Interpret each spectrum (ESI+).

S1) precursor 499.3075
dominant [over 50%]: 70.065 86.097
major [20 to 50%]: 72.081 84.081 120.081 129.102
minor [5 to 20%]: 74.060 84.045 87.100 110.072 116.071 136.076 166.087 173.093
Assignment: Small ions: 136.076 C8H10NO+, 129.102 C6H13N2O+, 120.081 C8H10N+, 116.071 C5H10NO2+, 86.097 C5H12N+, 84.081 C5H10N+, 84.045 C4H6NO+, 74.060 C3H8NO+, 72.081 C4H10N+, 70.065 C4H8N+. Often a marker: 120.081 (phenylalanine immonium), 86.097 (leucine or isoleucine immonium), 84.081 (lysine or pipecolate immonium); isomers are possible. No formula scored well. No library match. Retention 2.6 min.

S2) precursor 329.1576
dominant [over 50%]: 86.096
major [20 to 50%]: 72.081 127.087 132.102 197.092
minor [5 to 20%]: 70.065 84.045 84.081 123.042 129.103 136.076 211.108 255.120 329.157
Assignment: Small ions: 136.076 C8H10NO+, 132.102 C6H14NO2+, 129.103 C6H13N2O+, 127.087 C6H11N2O+, 86.096 C5H12N+, 84.081 C5H10N+, 84.045 C4H6NO+, 72.081 C4H10N+, 70.065 C4H8N+. Often a marker: 86.096 (leucine or isoleucine immonium); isomers are possible. No formula scored well. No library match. Retention 2.7 min.

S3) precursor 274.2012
dominant [over 50%]: 72.081 115.087
major [20 to 50%]: 86.097 143.082 231.170
minor [5 to 20%]: 97.065 [C6H9O+] 99.044 [C5H7O2+] 111.044 [C6H7O2+] 116.090 123.081 [C8H11O+] 129.102 132.102 183.102 211.144
Assignment: Ion formula probably C14H28NO4+. Estimated probability 0.69. Retention 2.7 min.

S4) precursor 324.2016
dominant [over 50%]: 113.060 [C6H9O2+]
major [20 to 50%]: 95.086 [C7H11+] 97.065 [C6H9O+] 99.044 [C5H7O2+] 101.060 [C5H9O2+]
minor [5 to 20%]: 57.034 [C3H5O+] 59.050 [C3H7O+] 67.055 [C5H7+] 69.070 [C5H9+] 86.096 111.080 [C7H11O+] 120.081 123.081 [C8H11O+] 131.071 [C6H11O3+]
Assignment: Ion C14H30NO7+, likely [M+NH4]+ of C14H26O7; structure open. Estimated probability 0.89. Retention 2.8 min.

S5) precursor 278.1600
dominant [over 50%]: 86.097 120.081
major [20 to 50%]: 97.065 [C6H9O+] 115.076 [C6H11O2+] 136.076 166.086 [C9H12NO2+]
minor [5 to 20%]: 84.045 101.060 [C5H9O2+] 107.049 [C7H7O+] 125.060 [C7H9O2+] 137.079 169.086 [C9H13O3+] 204.139 231.113
Assignment: Ion formula probably C12H24NO6+. This spectrum alone may not be enough to confirm it. Estimated probability 0.67. Retention 2.6 min.

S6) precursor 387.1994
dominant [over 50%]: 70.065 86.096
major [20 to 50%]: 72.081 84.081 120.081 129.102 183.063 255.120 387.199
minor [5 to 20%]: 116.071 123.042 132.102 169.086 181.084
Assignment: Small ions: 132.102 C6H14NO2+, 129.102 C6H13N2O+, 120.081 C8H10N+, 116.071 C5H10NO2+, 86.096 C5H12N+, 84.081 C5H10N+, 72.081 C4H10N+, 70.065 C4H8N+. Often a marker: 120.081 (phenylalanine immonium), 86.096 (leucine or isoleucine immonium), 84.081 (lysine or pipecolate immonium); isomers are possible. Formula candidates: C15H27N6O6+ (100% of fragment height). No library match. Retention 2.8 min.

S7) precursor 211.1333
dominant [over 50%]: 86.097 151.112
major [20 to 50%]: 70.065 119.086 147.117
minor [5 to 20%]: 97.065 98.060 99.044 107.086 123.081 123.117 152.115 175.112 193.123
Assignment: Mass differences fit H2O to 193.123, 2 H2O to 175.112, C2H4O2 to 151.112, CH2O2 + H2O to 147.117. Small ions: 151.112 C10H15O+, 147.117 C11H15+, 123.117 C9H15+, 123.081 C8H11O+, 119.086 C9H11+, 107.086 C8H11+, 97.065 C6H9O+, 86.097 C5H12N+. Often a marker: 86.097 (leucine or isoleucine immonium); isomers are possible. No formula scored well. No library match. Retention 2.7 min.

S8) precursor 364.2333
dominant [over 50%]: 86.097 173.129
major [20 to 50%]: 70.065 72.081 84.081 97.065 [C6H9O+] 101.060 [C5H9O2+] 115.076 [C6H11O2+] 120.081
minor [5 to 20%]: 87.056 99.044 [C5H7O2+] 123.081 [C8H11O+] 129.103 166.086 [C9H12NO2+]
Assignment: Ion formula probably C17H34NO7+. This scan alone may not settle the call. Estimated probability 0.71. Retention 2.8 min.

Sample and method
Species: Clostridium sordelli
Instrument: Q Exactive
Preparation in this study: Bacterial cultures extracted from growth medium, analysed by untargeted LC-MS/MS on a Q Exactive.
Strain: G001950115 | Paraclostridium sordellii A032
Time: 72 h
Material: bacterial culture
Treatment: bile acids added
Dataset: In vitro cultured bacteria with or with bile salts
Tags: Bile acids, Mono-culture
